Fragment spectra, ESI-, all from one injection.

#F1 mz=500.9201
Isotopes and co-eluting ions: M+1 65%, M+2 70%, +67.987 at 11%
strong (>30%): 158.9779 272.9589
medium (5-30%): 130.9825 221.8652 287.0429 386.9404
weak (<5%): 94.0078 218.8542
Reads as inorganic or metal-containing ion. Estimated probability 0.80. tR 10.3 min. CE 30.

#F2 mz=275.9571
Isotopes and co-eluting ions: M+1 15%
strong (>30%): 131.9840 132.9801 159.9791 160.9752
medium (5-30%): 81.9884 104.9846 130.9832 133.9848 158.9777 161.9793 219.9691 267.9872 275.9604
Reads as inorganic or metal-containing ion. Estimated probability 0.80. tR 10.3 min. CE 30.

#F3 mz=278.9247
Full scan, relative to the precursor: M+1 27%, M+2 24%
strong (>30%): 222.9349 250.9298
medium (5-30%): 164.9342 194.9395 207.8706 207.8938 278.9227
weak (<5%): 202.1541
Reads as inorganic or metal-containing ion. Estimated probability 0.80. tR 10.4 min. CE 30.

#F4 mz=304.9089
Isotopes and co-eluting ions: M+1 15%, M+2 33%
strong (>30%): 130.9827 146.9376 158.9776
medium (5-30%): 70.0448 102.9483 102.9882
Reads as inorganic or metal-containing ion. Estimated probability 0.80. tR 10.4 min. CE 30.

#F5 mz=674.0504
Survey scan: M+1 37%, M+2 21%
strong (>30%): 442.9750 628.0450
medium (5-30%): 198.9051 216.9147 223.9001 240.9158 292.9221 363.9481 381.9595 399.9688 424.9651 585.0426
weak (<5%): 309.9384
Reads as inorganic or metal-containing ion. Estimated probability 0.80. tR 10.4 min. CE 30.

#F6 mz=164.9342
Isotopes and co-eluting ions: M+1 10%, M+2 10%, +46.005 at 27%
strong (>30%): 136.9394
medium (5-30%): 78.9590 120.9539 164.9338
Reads as inorganic or metal-containing ion. Estimated probability 0.80. tR 10.4 min. CE 30.

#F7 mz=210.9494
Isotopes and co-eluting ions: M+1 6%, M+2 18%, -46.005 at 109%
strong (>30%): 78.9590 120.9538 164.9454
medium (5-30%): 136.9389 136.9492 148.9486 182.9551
Reads as inorganic or metal-containing ion. Estimated probability 0.80. tR 10.4 min. CE 30.

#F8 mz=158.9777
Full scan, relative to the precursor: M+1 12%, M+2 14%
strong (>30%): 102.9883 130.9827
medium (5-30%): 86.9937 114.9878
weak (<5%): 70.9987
Likely magnesium adduct ion: MgC3H3O6-. Estimated probability 0.86. tR 10.4 min. CE 30.

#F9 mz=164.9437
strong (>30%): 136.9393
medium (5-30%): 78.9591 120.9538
Reads as inorganic or metal-containing ion. Estimated probability 0.80. The spectrum may be mixed. tR 10.4 min. CE 30.

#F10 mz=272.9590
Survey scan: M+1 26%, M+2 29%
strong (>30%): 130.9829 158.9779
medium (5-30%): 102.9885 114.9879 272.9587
Reads as inorganic or metal-containing ion. Estimated probability 0.80. tR 10.4 min. CE 30.

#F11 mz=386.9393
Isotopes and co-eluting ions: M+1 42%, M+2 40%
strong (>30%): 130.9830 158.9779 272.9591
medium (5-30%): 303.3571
Reads as inorganic or metal-containing ion. Estimated probability 0.80. tR 10.4 min. CE 30.

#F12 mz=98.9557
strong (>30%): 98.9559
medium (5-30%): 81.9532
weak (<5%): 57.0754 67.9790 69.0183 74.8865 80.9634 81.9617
Reads as inorganic or metal-containing ion. Estimated probability 0.80. tR 10.4 min. CE 30.

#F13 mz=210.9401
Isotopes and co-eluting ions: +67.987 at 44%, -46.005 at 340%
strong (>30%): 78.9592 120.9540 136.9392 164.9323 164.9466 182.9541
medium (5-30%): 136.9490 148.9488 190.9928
Reads as inorganic or metal-containing ion. Estimated probability 0.80. tR 10.4 min. CE 30.

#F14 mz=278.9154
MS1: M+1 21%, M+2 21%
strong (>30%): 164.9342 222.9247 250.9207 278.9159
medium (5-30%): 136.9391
Reads as inorganic or metal-containing ion. Estimated probability 0.80. tR 10.4 min. CE 30.

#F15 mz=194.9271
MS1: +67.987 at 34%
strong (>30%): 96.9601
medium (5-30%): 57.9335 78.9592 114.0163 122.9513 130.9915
Reads as inorganic or metal-containing ion. Estimated probability 0.80. tR 10.4 min. CE 30.

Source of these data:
MS platform: Thermo Q Exactive HF hybrid Orbitrap
Study design: HEK293T cells transfected with GFP or SCCPDH-Myc were treated with DMSO or the CF corrector VX-445 to probe the off-target SCCPDH. Untargeted metabolomics tests whether SCCPDH overexpression alters amino acid metabolism and whether VX-445 gives opposite changes.
Sample: run type: pooled QC; chromatography: HILIC; XBridge BEH Amide (100 x 2.1mm,2.5um); material: HEK cells
Study: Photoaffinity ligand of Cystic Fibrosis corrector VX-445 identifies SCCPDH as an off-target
